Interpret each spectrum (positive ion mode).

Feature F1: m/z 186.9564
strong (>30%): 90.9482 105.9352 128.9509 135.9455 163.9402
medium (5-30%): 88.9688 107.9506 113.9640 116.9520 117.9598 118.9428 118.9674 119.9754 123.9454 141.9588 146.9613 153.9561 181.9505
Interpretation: Likely inorganic or metal-containing ion. It comes off at 1.7 min.

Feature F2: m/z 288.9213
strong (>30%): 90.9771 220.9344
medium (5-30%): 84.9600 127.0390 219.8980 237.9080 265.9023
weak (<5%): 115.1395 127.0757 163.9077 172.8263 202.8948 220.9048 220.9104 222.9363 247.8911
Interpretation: Likely inorganic or metal-containing ion. It comes off at 1.7 min.

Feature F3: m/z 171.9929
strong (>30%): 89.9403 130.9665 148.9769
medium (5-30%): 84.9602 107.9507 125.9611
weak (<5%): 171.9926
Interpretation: Likely inorganic or metal-containing ion. It comes off at 1.8 min.

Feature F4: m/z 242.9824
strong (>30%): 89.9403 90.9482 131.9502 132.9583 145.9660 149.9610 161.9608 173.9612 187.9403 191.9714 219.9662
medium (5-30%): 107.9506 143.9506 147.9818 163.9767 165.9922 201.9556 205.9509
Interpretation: Likely inorganic or metal-containing ion. It comes off at 1.8 min.

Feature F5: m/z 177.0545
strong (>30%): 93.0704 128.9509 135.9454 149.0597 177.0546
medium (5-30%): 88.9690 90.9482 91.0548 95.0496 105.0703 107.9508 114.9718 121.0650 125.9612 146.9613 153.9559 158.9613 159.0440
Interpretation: Ion formula probably C10H9O3+. Much of the strong signal is not assigned to this ion. It comes off at 1.7 min.

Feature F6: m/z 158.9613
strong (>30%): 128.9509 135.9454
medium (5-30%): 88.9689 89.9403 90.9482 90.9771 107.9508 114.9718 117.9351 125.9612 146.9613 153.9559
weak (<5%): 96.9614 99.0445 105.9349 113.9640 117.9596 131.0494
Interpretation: Likely inorganic or metal-containing ion. It comes off at 1.9 min.

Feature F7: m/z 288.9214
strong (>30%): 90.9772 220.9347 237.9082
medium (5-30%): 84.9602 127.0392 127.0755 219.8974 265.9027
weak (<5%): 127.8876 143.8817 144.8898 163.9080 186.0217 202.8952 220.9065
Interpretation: Likely inorganic or metal-containing ion. It comes off at 1.6 min.

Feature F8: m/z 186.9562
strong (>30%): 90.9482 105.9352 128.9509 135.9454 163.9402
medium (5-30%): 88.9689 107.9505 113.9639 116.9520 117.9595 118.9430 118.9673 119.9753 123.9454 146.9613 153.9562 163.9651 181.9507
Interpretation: Likely inorganic or metal-containing ion. It comes off at 1.8 min.

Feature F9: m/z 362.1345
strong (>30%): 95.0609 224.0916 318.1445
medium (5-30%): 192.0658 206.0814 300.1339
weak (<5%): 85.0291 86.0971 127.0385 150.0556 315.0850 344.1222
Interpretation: Losses from the precursor: CO2 to 318.1445. Low-mass fragments fit 95.0609 C5H7N2+. It comes off at 1.8 min.

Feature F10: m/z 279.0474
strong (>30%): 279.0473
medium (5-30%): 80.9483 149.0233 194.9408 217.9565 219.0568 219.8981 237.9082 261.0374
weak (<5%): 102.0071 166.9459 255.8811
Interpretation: Likely inorganic or metal-containing ion. It comes off at 1.8 min.

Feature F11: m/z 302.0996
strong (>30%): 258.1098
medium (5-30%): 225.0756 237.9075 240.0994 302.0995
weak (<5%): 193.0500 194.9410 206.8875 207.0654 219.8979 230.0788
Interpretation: Ion C14H17NNaO5+, likely [M+Na]+ of C14H17NO5; structure open. It comes off at 1.8 min.
Peak assignments: 225.0756 C11H13O5+ (loss of C3H4NNa); 240.0994 C13H15NNaO2+ (loss of CH2O3); 258.1098 C13H17NNaO3+ (loss of CO2); 302.0995 C14H17NNaO5+ precursor

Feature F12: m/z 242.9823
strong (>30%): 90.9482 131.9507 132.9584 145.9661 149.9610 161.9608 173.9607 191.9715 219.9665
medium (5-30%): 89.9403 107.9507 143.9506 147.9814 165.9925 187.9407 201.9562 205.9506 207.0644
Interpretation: Likely inorganic or metal-containing ion. It comes off at 1.7 min.

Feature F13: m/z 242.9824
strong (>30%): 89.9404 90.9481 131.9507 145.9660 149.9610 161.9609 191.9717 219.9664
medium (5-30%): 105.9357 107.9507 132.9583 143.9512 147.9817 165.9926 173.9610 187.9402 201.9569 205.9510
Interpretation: Likely inorganic or metal-containing ion. It comes off at 1.7 min.

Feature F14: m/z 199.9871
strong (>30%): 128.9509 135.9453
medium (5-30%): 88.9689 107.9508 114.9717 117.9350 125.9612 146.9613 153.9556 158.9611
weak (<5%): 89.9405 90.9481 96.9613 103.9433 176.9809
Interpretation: Likely inorganic or metal-containing ion. It comes off at 1.7 min.

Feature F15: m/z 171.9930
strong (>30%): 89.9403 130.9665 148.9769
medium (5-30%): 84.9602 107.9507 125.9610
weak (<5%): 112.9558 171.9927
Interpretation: Likely inorganic or metal-containing ion. It comes off at 1.7 min.

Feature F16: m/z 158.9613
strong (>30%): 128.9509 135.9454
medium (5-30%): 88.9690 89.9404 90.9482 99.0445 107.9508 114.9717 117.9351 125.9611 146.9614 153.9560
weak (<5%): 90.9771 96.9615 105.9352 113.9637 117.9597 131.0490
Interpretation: Likely inorganic or metal-containing ion. It comes off at 1.6 min.

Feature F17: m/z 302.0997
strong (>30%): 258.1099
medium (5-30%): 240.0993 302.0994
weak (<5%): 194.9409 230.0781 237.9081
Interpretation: Ion C14H17NNaO5+, likely [M+Na]+ of C14H17NO5; structure open. It comes off at 1.9 min.
Peak assignments: 240.0993 C13H15NNaO2+ (loss of CH2O3); 258.1099 C13H17NNaO3+ (loss of CO2); 302.0994 C14H17NNaO5+ precursor

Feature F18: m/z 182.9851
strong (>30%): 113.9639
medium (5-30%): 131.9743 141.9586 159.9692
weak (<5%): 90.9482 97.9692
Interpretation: Likely inorganic or metal-containing ion. It comes off at 1.6 min.

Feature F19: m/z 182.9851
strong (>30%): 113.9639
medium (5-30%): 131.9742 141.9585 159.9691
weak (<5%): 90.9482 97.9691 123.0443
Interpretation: Likely inorganic or metal-containing ion. It comes off at 1.7 min.

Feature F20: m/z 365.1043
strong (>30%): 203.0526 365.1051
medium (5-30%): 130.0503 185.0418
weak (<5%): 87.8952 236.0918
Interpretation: Ion formula probably C12H22NaO11+. It comes off at 1.8 min.
Peak assignments: 185.0418 C6H10NaO5+; 203.0526 C6H12NaO6+; 365.1051 C12H22NaO11+ precursor

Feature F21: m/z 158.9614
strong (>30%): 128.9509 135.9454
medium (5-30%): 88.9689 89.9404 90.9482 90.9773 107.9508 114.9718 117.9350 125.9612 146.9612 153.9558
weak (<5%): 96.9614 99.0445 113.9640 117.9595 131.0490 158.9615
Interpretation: Likely inorganic or metal-containing ion. It comes off at 1.7 min.

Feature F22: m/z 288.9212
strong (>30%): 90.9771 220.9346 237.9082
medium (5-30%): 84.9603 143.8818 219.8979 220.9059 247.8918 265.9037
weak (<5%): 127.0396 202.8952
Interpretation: Likely inorganic or metal-containing ion. It comes off at 1.8 min.

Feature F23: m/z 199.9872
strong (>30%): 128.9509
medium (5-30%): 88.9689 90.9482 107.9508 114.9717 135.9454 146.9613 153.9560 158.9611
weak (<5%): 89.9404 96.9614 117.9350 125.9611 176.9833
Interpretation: Likely inorganic or metal-containing ion. It comes off at 1.6 min.

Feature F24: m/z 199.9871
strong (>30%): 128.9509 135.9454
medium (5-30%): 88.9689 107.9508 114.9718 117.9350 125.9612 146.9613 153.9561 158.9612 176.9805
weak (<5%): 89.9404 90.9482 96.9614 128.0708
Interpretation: Likely inorganic or metal-containing ion. It comes off at 1.9 min.

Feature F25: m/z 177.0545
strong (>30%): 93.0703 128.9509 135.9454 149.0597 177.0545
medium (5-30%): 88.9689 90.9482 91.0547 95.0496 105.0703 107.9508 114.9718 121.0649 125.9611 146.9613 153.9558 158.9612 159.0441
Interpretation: Ion formula probably C10H9O3+. It comes off at 1.7 min.

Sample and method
Source: Stachytarpheta cayennensis
MS platform: Q Exactive
Extract: methanol-water (4:1)
Material: plant
Method: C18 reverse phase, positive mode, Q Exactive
Latitude and longitude as deposited: 21.63 N, 158.04 W
Study: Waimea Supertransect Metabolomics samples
